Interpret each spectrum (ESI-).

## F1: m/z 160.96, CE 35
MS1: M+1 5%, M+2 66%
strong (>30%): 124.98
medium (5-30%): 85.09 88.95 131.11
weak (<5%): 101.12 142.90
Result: The ion is C6H3Cl2O-. This scan alone may not settle the call. It comes off at 2622 s.

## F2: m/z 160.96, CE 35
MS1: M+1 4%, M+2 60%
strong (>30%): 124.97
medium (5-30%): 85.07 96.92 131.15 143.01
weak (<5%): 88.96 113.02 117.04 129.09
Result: The ion is C6H3Cl2O-. This scan alone may not settle the call. It comes off at 2624 s.

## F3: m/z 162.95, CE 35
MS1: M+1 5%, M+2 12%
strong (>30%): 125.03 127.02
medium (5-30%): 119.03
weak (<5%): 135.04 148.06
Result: Ion formula probably C6H3Cl2O-. The selected precursor is its M+2 isotope peak. It comes off at 2625 s.

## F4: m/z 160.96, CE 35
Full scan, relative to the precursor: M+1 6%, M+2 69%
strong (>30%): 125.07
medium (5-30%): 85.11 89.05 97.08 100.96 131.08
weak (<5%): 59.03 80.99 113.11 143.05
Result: The ion is C6H3Cl2O-. This scan alone may not settle the call. It comes off at 2626 s.

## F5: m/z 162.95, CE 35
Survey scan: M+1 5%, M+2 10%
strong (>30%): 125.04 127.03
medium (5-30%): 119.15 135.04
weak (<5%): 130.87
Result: Ion formula probably C6H3Cl2O-. The selected precursor is its M+2 isotope peak. It comes off at 2627 s.

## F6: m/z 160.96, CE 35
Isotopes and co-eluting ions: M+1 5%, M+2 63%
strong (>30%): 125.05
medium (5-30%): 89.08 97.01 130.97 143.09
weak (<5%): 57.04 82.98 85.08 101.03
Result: The ion is C6H3Cl2O-. This scan alone may not settle the call. It comes off at 2628 s.

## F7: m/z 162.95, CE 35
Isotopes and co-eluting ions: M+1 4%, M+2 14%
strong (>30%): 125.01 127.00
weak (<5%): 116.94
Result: Ion formula probably C6H3Cl2O-. The selected precursor is its M+2 isotope peak. It comes off at 2628 s.

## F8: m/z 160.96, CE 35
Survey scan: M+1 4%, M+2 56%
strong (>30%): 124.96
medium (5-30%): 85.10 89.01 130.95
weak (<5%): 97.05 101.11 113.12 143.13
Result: The ion is C6H3Cl2O-. This scan alone may not settle the call. It comes off at 2630 s.

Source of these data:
Listed for the study as a whole: Jatropha curcas, blank sample
Mass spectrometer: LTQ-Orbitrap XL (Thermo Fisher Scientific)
Sample metadata: tissue: fruit; organism: Jatropha curcas; isolate: KDRI2022_SE15_JC0004; dev stage: stage 4
Dataset: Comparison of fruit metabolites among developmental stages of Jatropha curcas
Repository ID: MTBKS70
